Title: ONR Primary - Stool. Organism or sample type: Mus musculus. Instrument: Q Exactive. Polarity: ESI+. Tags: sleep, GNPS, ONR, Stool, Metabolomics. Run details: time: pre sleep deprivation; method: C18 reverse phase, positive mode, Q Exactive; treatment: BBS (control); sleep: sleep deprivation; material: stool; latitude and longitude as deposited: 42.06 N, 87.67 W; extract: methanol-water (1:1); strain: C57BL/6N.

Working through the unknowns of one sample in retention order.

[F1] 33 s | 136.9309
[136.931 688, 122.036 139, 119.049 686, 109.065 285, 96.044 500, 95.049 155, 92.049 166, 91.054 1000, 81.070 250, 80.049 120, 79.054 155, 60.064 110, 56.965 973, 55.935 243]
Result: Mass differences fit HPO3 to 56.965.

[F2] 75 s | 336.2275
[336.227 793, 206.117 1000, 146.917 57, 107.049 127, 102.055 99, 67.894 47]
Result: Ion formula probably C18H30N3O3+. Estimated probability 0.64.
Peaks:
  102.055: C4H8NO2+
  107.049: C7H7O+
  206.117: C12H16NO2+
  336.227: C18H30N3O3+ precursor

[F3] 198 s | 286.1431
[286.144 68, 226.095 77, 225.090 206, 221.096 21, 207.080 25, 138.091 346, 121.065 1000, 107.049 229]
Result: [M+H]+ of C17H19NO3, probably 3-(4-hydroxyphenyl)-N-[2-(4-hydroxyphenyl)ethyl]propanamide, O=C(CCc1ccc(O)cc1)NCCc1ccc(O)cc1. Estimated probability 0.72.
Peaks:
  107.049: C7H7O+ hydroxybenzyl
  121.065: C8H9O+ (piece *CCc1ccc(O)cc1)
  138.091: C8H12NO+ (piece *NCCc1ccc(O)cc1)
  225.090: C15H13O2+
  286.144: C17H20NO3+ precursor
Chance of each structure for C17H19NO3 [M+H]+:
  3-(4-hydroxyphenyl)-N-[2-(4-hydroxyphenyl)ethyl]propanamide, O=C(CCc1ccc(O)cc1)NCCc1ccc(O)cc1, p=72%
  none of these, p=28%
